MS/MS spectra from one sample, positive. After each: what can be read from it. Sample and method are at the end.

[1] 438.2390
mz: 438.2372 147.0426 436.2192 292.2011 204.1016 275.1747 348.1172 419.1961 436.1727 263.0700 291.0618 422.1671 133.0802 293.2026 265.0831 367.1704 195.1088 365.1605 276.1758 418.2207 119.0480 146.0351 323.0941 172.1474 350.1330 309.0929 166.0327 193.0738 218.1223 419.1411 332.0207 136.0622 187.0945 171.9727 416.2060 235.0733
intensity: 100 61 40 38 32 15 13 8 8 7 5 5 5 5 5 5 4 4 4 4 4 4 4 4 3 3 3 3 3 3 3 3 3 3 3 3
annotation: [C25H32N3O4+ precursor] [C9H7O2+] - [C16H26N3O2+] [C12H14NO2+] [C16H23N2O2+] - - - [C17H11O3+] - - - - - - - - - - [C8H7O+] [C7H4N3O+] - - - - - - - - - - - - - -
What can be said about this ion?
Best ion formula, uncertain: C25H32N3O4+. tR 2.9 min.
Ranked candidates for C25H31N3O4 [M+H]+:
Dicoumaroyl Spermidine, O=C(C=Cc1ccc(O)cc1)NCCCCNCCCNC(=O)C=Cc1ccc(O)cc1 (32%)
O=C1CC(c2ccc(O)cc2)NCCCN(C(=O)C=Cc2ccc(O)cc2)CCCCN1 (8%)
something else (60%)

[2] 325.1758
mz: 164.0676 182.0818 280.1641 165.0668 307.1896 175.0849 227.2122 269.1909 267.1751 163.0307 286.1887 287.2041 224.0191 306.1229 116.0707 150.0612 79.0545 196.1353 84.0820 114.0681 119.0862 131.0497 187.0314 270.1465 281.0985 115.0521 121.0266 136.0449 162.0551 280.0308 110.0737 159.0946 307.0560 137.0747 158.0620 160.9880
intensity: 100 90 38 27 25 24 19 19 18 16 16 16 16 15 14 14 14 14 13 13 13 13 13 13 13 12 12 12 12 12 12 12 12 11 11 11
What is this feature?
Best ion formula, uncertain: C16H25N2O5+. The call may need more than this one scan. tR 3.1 min.

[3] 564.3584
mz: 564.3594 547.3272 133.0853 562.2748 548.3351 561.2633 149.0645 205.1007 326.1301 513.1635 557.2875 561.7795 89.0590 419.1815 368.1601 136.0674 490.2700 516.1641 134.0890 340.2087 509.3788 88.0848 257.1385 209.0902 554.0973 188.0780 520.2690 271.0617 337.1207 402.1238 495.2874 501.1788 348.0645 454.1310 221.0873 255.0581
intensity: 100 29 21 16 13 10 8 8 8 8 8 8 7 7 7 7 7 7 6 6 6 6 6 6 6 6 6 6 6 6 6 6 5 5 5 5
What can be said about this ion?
The ion is C24H54NO13+. This scan alone may not settle the call. tR 2.9 min.

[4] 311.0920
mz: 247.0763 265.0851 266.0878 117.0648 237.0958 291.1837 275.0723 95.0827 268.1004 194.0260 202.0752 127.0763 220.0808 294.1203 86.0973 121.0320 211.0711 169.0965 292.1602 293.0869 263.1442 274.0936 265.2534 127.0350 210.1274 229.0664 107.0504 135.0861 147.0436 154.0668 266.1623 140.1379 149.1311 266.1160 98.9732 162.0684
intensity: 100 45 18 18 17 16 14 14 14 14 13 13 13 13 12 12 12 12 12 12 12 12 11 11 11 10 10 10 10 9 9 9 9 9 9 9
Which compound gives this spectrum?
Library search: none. Formula: undetermined. Precursor loses CH2O2 to 265.0851, CH2O2 + H2O to 247.0763. Fragments with one fitting formula: 169.0965 C8H13N2O2+. tR 3.1 min.

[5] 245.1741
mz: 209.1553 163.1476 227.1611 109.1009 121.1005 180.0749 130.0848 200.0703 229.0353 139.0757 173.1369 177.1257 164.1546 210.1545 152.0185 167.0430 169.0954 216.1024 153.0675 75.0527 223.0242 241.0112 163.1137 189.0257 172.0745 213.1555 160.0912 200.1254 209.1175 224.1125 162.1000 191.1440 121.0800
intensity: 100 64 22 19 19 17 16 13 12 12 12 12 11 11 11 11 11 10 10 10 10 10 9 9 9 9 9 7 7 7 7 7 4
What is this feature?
Ion C13H25O4+, likely [M+H]+ of C13H24O4; structure open. tR 2.9 min.

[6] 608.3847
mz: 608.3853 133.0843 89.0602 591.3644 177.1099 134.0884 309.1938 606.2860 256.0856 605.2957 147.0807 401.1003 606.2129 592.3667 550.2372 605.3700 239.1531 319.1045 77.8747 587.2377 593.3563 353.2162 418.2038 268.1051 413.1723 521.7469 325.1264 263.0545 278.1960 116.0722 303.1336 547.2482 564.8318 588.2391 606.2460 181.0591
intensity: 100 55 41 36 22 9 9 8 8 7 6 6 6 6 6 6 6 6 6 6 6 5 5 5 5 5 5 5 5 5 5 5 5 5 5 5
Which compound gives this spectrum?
The ion is C26H58NO14+. tR 3.0 min.

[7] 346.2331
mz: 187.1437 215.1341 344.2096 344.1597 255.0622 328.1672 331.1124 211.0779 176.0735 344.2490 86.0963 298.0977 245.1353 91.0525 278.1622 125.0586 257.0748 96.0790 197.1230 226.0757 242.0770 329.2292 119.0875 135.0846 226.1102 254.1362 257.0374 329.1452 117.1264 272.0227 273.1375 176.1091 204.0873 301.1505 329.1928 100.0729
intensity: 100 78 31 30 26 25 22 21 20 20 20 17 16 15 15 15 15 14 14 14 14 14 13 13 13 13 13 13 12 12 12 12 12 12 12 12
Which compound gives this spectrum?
Best ion formula, uncertain: C16H32N3O5+. Some main peaks are unassigned, so the spectrum may be mixed. tR 2.8 min.

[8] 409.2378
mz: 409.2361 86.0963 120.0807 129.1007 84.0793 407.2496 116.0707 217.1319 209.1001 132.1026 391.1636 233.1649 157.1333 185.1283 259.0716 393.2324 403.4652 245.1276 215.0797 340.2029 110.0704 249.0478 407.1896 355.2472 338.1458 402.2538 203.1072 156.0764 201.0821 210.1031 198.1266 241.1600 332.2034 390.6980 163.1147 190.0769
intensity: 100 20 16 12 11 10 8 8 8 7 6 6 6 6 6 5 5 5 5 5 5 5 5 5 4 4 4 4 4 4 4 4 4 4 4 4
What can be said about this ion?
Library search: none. Formula: undetermined. Fragments with one fitting formula: 157.1333 C8H17N2O+, 120.0807 C8H10N+, 116.0707 C5H10NO2+, 110.0704 C5H8N3+, 86.0963 C5H12N+. Possible markers: 120.0807 (phenylalanine immonium), 110.0704 (histidine immonium), 86.0963 (leucine or isoleucine immonium). tR 2.9 min.

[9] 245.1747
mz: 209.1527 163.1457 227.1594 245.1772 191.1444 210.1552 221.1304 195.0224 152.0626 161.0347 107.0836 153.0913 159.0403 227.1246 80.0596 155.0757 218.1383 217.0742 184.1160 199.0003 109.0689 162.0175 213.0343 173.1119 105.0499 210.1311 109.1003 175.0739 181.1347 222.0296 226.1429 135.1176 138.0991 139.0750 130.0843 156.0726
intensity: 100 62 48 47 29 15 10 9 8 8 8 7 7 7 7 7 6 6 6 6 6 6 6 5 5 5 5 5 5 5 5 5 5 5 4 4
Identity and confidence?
Ion C13H25O4+, likely [M+H]+ of C13H24O4; structure open. tR 2.8 min.

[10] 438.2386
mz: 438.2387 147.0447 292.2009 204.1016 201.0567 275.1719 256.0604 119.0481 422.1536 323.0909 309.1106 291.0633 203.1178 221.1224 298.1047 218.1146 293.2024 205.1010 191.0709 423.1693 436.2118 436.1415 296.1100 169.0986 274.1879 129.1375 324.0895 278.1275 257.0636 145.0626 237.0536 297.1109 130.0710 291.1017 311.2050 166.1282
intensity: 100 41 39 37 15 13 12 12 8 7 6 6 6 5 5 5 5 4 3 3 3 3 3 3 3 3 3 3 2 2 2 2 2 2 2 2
annotation: [C25H32N3O4+ precursor] - [C16H26N3O2+] [C12H14NO2+] - - [C14H10NO4+] [C8H7O+] - - [C19H17O4+] - [C12H15N2O+] - [C17H16NO4+] - - [C16H13+] - - - - - - - [C7H17N2+] - [C17H16N3O+] - - [C15H9O3+] [C18H17O4+] - [C19H15O3+] - -
What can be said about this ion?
Tentatively Dicoumaroyl Spermidine, O=C(C=Cc1ccc(O)cc1)NCCCCNCCCNC(=O)C=Cc1ccc(O)cc1 (C25H31N3O4, [M+H]+). tR 2.8 min.
Ranked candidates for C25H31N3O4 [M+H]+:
Dicoumaroyl Spermidine, O=C(C=Cc1ccc(O)cc1)NCCCCNCCCNC(=O)C=Cc1ccc(O)cc1 (51%)
O=C1CC(c2ccc(O)cc2)NCCCN(C(=O)C=Cc2ccc(O)cc2)CCCCN1 (18%)
something else (31%)

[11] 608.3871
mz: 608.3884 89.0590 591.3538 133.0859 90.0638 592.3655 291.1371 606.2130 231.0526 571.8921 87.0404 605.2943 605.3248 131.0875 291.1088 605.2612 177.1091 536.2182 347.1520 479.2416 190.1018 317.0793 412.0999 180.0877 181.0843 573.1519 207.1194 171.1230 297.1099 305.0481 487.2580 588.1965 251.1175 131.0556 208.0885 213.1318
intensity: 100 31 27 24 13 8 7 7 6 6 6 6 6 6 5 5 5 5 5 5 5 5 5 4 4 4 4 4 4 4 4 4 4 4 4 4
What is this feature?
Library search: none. Formula: undetermined. Fragments with one fitting formula: 171.1230 C7H15N4O+, 133.0859 C6H13O3+, 89.0590 C4H9O2+. Possible markers: 133.0859 (polyethylene glycol unit), 89.0590 (polyethylene glycol unit). tR 3.0 min.

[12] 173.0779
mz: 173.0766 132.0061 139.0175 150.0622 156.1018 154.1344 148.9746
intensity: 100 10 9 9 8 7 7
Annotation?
Best ion formula, uncertain: C6H14NaO4+. This ion alone may not settle the call. tR 3.0 min.

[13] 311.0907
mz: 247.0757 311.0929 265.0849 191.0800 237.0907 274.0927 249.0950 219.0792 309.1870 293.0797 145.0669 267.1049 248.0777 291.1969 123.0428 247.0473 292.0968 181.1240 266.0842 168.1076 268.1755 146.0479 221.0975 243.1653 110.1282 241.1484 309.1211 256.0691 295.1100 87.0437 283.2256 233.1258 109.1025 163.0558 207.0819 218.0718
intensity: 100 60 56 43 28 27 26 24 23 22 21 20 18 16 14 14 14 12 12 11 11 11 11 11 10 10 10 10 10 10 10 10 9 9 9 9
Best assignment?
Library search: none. Formula: undetermined. Precursor loses H2O to 293.0797, CH2O2 to 265.0849, C2H2O3 to 237.0907. Fragments with one fitting formula: 87.0437 C4H7O2+. tR 3.1 min.

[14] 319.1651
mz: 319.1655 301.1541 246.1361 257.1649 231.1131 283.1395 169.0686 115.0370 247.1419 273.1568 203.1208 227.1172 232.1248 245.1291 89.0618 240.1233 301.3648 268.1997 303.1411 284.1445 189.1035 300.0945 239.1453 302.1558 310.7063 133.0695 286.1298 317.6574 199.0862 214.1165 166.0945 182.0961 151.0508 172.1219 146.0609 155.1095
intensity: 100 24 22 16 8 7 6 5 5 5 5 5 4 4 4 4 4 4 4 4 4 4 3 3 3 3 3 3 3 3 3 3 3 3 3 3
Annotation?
Ion C17H23N2O4+, likely [M+H]+ of C17H22N2O4; structure open. tR 3.1 min.

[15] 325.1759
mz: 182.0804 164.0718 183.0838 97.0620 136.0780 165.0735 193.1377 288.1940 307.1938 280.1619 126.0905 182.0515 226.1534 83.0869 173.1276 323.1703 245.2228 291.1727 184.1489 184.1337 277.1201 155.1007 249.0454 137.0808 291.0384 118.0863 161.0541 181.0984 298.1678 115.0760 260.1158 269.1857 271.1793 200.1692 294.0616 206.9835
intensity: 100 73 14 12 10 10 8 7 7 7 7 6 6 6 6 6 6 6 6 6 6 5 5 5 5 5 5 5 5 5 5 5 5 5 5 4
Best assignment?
Best ion formula, uncertain: C16H25N2O5+. The call may need more than this one scan. tR 3.0 min.

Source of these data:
Sample origin: Mus musculus
Acquired on: Bruker impact HD (Q-TOF)
Preparation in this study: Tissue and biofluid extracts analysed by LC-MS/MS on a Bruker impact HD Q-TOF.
Time: embryonic day 17.5
Study: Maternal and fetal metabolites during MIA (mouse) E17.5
Keywords: Microbiome, pregnancy, fetomaternal
